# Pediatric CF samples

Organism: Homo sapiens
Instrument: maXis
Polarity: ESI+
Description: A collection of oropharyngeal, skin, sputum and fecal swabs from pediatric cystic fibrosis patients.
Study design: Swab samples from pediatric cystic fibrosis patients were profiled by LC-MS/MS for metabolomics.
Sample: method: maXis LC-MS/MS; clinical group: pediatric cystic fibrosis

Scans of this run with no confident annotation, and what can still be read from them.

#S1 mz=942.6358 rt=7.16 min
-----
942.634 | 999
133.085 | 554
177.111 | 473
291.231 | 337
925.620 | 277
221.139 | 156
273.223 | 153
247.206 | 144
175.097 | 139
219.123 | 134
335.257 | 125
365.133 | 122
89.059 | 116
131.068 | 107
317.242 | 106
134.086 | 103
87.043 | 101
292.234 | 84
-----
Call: Best ion formula, uncertain: C47H92NO17+. Estimated probability 0.51.
Ranked candidates for C47H88O17 [M+NH4]+: 0.37 CCCCCCCCCc1ccc(OCCOCCOCCOCCOCCOCCOCCOCCOCCOCCOCCOCCOCCOCCOCCOCCO)cc1 | 0.63 other
Fragment ions: 87.043 C4H7O2+ | 89.059 C4H9O2+ | 133.085 C6H13O3+ | 177.111 C8H17O4+ | 219.123 C10H19O5+ | 221.139 C10H21O5+ | 247.206 C17H27O+ | 291.231 C19H31O2+ | 335.257 C21H35O3+ | 365.133 C29H17+ | 942.634 C47H92NO17+ (precursor)

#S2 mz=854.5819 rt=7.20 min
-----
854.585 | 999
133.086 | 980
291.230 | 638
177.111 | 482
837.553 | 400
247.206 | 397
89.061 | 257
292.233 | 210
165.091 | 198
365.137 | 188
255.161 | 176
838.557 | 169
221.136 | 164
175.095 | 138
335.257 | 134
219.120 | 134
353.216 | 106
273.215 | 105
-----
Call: Best ion formula, uncertain: C43H84NO15+. A better scan would help confirm this. Estimated probability 0.74.
Ranked candidates for C43H80O15 [M+NH4]+: 0.13 CCCCCCCCCc1ccc(OCCOCCOCCOCCOCCOCCOCCOCCOCCOCCOCCOCCOCCOCCO)cc1 | 0.87 other
Fragment ions: 133.086 C6H13O3+ | 165.091 C10H13O2+ | 175.095 C8H15O4+ | 177.111 C8H17O4+ | 247.206 C17H27O+ | 255.161 C17H21NO+• | 291.230 C19H31O2+ | 335.257 C21H35O3+ | 353.216 C16H33O8+ | 365.137 C22H21O5+ | 837.553 C43H81O15+ loss of NH3 | 854.585 C43H84NO15+ (precursor)

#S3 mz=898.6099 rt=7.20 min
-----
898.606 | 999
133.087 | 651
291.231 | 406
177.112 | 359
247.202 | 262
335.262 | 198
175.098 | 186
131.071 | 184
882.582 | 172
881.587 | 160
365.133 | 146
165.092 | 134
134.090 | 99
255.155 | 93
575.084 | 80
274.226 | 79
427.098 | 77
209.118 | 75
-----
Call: Best ion formula, uncertain: C45H88NO16+. A better scan would help confirm this.
